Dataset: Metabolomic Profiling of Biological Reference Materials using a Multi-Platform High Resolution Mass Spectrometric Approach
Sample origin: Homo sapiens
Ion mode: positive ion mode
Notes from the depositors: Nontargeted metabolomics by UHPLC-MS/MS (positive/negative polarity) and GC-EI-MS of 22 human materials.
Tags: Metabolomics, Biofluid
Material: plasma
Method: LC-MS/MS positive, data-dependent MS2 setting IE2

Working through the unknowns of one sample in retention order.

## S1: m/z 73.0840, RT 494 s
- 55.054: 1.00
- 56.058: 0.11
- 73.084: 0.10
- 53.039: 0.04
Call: The ion is C4H10N+. The selected precursor is its M+1 isotope peak.

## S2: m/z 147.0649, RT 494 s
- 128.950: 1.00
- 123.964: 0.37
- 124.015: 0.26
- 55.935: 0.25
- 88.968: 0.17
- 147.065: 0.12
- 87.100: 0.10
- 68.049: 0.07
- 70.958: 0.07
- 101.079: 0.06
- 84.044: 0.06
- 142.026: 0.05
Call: Ion formula probably C6H11O4+. Some main peaks are unassigned, so the spectrum may be mixed.

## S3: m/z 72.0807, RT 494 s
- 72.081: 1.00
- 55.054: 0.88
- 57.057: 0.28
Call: The ion is C4H10N+.
Peak formulas, by exact mass: 72.081: C4H10N+ (precursor); 55.054: C4H7+ loss of NH3

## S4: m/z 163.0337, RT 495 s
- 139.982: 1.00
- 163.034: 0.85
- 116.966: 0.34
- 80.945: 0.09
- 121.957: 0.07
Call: Likely inorganic or metal-containing ion.

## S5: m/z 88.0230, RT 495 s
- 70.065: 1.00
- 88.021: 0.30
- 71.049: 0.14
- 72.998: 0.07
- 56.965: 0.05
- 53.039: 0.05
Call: No confident match or formula.

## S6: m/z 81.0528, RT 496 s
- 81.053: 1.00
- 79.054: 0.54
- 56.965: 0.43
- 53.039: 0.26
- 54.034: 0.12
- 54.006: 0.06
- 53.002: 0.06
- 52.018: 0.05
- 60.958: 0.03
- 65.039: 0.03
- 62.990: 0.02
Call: Not annotated.

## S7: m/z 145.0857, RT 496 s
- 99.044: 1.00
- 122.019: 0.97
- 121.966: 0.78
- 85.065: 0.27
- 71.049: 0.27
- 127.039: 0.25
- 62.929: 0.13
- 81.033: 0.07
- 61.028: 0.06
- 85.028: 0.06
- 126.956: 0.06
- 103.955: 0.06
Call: Ion C7H13O3+, likely [M+H]+ of C7H12O3; structure open. Some main peaks are unassigned, so the spectrum may be mixed.

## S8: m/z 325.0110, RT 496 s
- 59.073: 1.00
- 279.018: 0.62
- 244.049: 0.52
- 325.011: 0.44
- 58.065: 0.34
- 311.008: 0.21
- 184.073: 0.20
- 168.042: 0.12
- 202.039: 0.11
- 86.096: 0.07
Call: By mass alone: 86.096 C5H12N+, 58.065 C3H8N+.

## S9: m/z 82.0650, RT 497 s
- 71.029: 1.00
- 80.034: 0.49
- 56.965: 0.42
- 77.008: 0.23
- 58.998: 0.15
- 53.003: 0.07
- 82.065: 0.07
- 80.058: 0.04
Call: The ion is C5H8N+. Another ion of the same compound would help confirm this. Some main peaks are unassigned, so the spectrum may be mixed.

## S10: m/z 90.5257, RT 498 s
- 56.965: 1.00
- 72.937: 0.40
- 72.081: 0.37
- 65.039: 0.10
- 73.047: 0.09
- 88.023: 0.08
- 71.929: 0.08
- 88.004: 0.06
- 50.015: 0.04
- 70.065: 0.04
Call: Unknown.

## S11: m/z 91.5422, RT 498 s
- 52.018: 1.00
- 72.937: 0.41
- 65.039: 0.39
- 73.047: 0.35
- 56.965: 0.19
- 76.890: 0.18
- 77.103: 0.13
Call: No annotation.

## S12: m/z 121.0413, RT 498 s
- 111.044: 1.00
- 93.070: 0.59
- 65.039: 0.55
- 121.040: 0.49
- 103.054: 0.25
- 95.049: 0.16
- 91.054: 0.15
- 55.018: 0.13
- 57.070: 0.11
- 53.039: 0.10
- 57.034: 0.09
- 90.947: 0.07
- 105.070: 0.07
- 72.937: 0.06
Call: Ion formula probably C5H10ClO+. A better scan would help confirm this.

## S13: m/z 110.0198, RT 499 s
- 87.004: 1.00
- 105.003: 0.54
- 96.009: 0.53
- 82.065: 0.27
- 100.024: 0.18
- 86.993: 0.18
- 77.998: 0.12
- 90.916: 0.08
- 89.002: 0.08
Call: Likely magnesium adduct ion: MgC2H4N3O+. A better scan would help confirm this.

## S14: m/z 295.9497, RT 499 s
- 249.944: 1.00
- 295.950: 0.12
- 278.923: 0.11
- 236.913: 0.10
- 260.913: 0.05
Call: Neutral losses: NH3 to 278.923, CH2O2 to 249.944.

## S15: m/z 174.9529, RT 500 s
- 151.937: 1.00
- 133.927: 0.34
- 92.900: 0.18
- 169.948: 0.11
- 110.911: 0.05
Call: Likely inorganic or metal-containing ion.

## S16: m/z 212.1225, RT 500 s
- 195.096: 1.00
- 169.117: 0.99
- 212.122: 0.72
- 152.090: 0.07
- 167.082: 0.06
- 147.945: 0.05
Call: Neutral losses: NH3 to 195.096, HNCO to 169.117.

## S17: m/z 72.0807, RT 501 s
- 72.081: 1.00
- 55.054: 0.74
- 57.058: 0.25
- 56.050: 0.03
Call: Ion C4H10N+, likely [M+H]+ of C4H9N; structure open.
Structure candidates, most likely first: Pyrrolidine, C1CCNC1 as [M+H]+ 38%; 1-amino-2-methylpropan-2-ol, CC(C)(O)CN as [M+H-H2O]+ 5%; not listed 57%
Peak formulas, by exact mass: 72.081: C4H10N+ (precursor); 56.050: C3H6N+ loss of CH4; 55.054: C4H7+ loss of NH3

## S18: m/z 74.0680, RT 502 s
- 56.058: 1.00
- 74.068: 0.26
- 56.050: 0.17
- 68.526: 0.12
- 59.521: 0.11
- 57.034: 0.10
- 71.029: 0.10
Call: The ion is C4H9O+. The selected precursor is its M+1 isotope peak.

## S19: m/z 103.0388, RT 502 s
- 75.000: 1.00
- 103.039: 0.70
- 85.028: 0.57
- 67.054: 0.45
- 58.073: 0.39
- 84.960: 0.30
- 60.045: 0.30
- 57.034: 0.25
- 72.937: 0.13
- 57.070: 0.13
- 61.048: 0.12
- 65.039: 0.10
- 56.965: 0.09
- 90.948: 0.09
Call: Ion C4H7O3+, likely [M+H]+ of C4H6O3; structure open.

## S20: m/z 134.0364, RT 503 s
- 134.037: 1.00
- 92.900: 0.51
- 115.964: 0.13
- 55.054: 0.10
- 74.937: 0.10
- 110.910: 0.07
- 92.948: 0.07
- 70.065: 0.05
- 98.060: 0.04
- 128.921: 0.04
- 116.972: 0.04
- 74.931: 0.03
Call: Ion formula probably C6H9KN+. Another ion of the same compound would help confirm this.

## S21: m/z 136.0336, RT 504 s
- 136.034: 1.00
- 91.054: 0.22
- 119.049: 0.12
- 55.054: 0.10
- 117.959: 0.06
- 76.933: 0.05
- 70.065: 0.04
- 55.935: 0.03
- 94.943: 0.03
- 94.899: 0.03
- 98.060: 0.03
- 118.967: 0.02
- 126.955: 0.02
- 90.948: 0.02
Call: By mass alone: 91.054 C7H7+.

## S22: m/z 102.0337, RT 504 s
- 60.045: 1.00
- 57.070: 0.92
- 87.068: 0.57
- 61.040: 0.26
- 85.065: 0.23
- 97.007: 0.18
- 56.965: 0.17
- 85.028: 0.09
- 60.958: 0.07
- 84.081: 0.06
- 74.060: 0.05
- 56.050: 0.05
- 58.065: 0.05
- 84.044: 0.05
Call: Ion formula probably C7H4N+. Another ion of the same compound would help confirm this.

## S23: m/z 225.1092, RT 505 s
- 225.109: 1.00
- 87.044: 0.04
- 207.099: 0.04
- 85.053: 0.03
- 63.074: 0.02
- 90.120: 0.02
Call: Ion formula probably C10H18NaO4+.
Peak formulas, by exact mass: 225.109: C10H18NaO4+ (precursor); 207.099: C10H16NaO3+ loss of H2O; 87.044: C4H7O2+

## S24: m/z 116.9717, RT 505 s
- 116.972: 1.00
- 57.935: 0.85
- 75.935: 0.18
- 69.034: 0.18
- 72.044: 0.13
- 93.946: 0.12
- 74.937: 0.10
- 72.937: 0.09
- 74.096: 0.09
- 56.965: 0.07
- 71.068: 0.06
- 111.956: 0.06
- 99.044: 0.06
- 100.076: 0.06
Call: Likely inorganic or metal-containing ion.

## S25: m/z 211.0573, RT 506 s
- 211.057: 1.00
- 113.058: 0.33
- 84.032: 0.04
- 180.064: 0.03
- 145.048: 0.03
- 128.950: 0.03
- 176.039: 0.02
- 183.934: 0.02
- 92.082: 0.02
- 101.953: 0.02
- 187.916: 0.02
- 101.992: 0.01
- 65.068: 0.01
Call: The ion is C8H12NaO5+. Another ion of the same compound would help confirm this.

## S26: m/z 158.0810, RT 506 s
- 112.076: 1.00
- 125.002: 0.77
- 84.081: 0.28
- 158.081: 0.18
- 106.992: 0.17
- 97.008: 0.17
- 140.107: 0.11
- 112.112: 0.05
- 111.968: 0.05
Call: Ion C7H12NO3+, likely [M+H]+ of C7H11NO3; structure open.
Peak formulas, by exact mass: 158.081: C7H12NO3+ (precursor); 112.076: C6H10NO+ loss of CH2O2; 84.081: C5H10N+ loss of C2H2O3

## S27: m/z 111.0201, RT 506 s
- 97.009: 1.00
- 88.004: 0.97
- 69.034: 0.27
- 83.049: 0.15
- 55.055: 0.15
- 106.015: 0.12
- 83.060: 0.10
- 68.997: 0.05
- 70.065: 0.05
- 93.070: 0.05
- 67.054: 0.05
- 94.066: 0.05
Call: Not annotated.

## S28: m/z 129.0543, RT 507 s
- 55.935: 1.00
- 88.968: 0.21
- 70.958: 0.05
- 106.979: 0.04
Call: Ion formula probably C6H9O3+. Some main peaks are unassigned, so the spectrum may be mixed.

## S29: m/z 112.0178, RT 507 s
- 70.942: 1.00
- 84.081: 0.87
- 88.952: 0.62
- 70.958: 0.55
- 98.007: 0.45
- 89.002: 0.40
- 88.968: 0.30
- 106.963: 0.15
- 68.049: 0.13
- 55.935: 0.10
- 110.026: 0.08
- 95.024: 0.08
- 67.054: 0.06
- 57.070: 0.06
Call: Likely inorganic or metal-containing ion.
